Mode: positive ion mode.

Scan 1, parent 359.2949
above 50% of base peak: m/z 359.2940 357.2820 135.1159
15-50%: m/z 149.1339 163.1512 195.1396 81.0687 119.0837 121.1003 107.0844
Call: The ion is C24H39O2+. Observed at 8.7 min.

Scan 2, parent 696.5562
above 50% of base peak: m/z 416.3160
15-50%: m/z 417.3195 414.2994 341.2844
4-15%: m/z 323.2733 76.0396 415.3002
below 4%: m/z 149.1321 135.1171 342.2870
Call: The ion is C44H74NO5+. Observed at 8.8 min.

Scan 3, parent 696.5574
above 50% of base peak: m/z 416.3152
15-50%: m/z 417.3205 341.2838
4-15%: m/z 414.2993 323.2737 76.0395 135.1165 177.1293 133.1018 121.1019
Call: Ion formula probably C44H74NO5+. A better scan would help confirm this. Observed at 8.8 min.

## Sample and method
Organism or sample type: Homo sapiens
Instrument: maXis
Study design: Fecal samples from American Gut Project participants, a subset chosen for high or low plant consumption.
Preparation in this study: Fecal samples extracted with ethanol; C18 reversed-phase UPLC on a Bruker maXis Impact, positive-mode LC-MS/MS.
Material: feces
Extract: ethanol
Method: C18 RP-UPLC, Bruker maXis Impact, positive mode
Data set: AGP high/low plant consumption subset
Tags: fecal, human
